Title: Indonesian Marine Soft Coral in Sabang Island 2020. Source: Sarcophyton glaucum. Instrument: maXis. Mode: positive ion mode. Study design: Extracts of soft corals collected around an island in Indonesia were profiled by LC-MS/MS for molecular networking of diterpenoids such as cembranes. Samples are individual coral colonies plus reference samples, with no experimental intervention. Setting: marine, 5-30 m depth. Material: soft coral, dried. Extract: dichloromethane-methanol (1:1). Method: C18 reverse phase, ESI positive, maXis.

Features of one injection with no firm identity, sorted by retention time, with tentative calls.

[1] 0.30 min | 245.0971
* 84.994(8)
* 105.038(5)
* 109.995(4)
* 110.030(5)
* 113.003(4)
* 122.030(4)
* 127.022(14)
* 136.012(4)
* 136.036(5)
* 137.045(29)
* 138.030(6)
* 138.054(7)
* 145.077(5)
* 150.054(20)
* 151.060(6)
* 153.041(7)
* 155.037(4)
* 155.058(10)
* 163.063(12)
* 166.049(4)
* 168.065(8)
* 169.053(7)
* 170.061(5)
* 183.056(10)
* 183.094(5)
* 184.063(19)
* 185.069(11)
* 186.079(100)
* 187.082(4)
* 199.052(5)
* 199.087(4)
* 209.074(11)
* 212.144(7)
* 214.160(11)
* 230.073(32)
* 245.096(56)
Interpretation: Neutral losses: 2 H2O to 209.074. Low-mass fragments fit 138.030 C5H4N3O2+.

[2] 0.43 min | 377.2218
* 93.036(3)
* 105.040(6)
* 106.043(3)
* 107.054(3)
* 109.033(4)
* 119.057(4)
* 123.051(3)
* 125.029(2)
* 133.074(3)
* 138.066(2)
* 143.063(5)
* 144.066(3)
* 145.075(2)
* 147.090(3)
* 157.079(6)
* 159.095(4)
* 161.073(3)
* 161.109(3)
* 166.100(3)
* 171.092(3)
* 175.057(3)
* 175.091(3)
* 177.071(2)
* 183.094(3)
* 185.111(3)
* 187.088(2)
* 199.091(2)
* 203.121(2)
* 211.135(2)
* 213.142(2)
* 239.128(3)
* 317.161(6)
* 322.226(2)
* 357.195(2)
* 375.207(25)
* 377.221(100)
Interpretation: Low-mass fragments fit 171.092 C11H11N2+.

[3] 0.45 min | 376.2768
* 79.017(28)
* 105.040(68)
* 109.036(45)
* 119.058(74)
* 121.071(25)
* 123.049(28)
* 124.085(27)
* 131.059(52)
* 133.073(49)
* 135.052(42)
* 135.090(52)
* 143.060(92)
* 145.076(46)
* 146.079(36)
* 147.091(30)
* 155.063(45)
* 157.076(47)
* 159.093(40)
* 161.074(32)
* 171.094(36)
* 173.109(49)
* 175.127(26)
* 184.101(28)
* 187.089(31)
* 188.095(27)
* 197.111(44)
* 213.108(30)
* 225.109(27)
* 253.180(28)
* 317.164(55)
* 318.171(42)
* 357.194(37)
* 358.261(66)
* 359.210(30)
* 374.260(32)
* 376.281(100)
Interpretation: Low-mass fragments fit 157.076 C10H9N2+, 145.076 C9H9N2+, 143.060 C9H7N2+, 79.017 C5H3O+.

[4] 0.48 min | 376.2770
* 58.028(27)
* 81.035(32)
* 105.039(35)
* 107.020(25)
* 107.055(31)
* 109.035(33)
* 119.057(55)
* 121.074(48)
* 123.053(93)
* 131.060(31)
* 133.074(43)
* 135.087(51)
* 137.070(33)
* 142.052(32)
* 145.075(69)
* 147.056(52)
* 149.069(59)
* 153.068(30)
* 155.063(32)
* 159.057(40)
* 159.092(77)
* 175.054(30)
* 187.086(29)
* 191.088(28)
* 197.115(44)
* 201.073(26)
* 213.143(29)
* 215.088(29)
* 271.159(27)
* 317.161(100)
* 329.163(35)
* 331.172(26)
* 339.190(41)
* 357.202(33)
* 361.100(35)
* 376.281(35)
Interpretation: Not annotated.

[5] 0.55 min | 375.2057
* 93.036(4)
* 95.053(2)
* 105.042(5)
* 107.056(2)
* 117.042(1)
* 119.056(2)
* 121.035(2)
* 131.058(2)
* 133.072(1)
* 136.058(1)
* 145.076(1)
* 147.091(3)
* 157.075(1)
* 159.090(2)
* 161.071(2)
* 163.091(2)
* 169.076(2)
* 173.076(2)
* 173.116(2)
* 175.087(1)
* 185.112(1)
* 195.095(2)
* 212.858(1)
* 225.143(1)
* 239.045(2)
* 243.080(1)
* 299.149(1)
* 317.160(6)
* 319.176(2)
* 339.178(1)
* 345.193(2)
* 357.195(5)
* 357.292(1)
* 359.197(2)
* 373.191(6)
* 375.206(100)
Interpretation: Neutral losses: H2O to 357.195. Low-mass fragments fit 169.076 C11H9N2+, 145.076 C9H9N2+.

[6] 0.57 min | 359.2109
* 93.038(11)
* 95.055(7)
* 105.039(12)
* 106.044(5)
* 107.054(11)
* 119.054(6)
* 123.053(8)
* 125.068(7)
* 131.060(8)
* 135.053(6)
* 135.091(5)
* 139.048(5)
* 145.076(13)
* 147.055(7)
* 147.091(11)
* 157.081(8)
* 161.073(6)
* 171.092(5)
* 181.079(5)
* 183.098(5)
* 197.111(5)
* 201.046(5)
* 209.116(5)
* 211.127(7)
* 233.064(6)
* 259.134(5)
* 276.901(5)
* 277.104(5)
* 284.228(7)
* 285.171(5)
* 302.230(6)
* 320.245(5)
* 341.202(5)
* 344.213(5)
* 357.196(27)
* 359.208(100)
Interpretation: Low-mass fragments fit 171.092 C11H11N2+, 145.076 C9H9N2+.

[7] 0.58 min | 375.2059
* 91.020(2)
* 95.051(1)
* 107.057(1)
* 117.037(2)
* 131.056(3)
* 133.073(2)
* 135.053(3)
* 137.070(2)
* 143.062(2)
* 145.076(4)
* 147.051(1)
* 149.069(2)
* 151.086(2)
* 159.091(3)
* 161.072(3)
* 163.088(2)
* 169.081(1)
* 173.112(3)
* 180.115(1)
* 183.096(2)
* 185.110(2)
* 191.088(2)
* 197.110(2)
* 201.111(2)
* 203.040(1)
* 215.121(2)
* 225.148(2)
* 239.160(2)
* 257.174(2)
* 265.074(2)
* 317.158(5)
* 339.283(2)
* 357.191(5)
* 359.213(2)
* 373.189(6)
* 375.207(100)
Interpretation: Low-mass fragments fit 145.076 C9H9N2+.

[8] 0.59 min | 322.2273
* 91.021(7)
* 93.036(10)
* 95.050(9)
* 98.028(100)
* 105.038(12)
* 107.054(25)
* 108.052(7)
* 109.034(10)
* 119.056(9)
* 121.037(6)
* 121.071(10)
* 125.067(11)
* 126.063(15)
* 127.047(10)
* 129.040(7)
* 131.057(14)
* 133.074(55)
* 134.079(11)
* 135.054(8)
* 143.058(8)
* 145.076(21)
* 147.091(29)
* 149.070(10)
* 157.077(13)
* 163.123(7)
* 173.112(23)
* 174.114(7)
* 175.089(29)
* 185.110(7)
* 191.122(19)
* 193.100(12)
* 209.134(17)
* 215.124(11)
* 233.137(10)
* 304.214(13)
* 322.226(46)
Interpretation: Low-mass fragments fit 163.123 C10H15N2+, 145.076 C9H9N2+.

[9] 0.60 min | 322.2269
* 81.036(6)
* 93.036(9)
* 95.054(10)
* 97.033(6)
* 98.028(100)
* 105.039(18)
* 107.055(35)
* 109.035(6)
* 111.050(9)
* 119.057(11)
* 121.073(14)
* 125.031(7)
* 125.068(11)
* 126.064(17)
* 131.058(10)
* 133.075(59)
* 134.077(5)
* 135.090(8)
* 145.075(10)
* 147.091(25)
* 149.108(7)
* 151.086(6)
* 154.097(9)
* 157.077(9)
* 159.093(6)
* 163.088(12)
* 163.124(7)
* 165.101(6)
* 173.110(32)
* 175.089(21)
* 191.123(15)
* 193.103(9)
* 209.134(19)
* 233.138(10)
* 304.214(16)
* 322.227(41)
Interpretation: Low-mass fragments fit 149.108 C9H13N2+.

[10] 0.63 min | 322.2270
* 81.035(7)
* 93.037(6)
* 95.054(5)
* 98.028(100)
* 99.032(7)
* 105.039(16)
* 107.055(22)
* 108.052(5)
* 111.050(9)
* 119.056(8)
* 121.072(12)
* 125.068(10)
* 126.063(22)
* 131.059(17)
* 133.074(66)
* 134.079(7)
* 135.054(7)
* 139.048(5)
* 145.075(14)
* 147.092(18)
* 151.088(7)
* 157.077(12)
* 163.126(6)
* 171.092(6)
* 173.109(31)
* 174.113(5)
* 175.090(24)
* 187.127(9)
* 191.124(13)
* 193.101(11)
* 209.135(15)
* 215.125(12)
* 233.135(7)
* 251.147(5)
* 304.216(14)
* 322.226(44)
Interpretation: Neutral losses: H2O to 304.216.

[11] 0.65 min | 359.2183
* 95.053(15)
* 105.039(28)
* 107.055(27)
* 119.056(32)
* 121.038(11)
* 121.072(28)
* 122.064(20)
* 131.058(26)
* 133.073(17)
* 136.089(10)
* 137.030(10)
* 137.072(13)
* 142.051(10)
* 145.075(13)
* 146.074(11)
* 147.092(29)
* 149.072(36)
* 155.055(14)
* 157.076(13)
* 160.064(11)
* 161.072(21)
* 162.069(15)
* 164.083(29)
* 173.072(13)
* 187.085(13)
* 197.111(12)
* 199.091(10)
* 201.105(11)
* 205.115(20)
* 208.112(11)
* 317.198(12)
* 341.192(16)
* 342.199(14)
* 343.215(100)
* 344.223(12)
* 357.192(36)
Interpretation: Low-mass fragments fit 157.076 C10H9N2+.

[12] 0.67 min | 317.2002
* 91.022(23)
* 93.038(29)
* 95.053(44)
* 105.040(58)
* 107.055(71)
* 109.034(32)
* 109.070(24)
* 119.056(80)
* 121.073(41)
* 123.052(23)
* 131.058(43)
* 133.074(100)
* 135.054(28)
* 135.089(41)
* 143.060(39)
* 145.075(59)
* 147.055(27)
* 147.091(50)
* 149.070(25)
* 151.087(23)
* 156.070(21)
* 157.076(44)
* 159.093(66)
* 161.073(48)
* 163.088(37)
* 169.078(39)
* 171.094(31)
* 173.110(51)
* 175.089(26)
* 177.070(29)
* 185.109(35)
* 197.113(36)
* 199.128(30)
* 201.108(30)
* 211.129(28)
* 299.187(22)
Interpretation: Low-mass fragments fit 157.076 C10H9N2+, 143.060 C9H7N2+.

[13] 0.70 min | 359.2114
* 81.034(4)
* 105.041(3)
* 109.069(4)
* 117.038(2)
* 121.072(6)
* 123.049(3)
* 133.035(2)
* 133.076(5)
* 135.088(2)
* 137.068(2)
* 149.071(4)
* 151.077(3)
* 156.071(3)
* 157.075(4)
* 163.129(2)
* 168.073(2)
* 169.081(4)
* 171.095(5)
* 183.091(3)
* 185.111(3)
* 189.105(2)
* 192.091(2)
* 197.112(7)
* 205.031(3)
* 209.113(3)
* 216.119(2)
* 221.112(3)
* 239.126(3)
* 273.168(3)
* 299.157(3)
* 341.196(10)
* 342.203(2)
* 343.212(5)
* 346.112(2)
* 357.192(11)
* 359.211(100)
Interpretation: Low-mass fragments fit 81.034 C5H5O+.

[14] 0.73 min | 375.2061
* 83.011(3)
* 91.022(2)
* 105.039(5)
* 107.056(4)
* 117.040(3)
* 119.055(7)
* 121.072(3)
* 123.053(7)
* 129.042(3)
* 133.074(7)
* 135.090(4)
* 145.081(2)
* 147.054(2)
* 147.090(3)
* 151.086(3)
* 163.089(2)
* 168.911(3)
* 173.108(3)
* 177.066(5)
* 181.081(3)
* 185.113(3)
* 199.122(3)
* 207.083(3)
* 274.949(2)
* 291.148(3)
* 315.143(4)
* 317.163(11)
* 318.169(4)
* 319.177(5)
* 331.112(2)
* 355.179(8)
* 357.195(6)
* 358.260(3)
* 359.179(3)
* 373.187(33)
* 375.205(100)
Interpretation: Neutral losses: H2O to 357.195.

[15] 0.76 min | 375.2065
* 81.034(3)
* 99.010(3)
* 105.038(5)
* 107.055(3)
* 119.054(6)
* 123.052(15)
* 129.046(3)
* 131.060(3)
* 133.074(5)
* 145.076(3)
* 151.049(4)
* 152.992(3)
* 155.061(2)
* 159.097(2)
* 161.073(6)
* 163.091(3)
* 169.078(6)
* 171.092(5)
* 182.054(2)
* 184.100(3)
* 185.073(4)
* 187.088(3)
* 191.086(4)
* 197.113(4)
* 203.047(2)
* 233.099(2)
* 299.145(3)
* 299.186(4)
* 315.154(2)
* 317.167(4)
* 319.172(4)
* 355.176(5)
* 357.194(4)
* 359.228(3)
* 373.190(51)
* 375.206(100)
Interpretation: Low-mass fragments fit 145.076 C9H9N2+.

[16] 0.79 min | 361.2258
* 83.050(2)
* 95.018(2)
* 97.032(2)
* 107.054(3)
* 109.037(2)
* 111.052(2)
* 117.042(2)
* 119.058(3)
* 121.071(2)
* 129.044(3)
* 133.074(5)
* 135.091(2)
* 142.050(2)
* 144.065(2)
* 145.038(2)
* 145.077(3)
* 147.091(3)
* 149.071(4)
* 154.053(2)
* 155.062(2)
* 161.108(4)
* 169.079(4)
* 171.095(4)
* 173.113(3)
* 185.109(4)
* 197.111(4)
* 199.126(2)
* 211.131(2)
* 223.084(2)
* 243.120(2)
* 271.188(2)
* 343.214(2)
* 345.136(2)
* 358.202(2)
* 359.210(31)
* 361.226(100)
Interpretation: Low-mass fragments fit 144.065 C6H10NO3+, 142.050 C6H8NO3+.
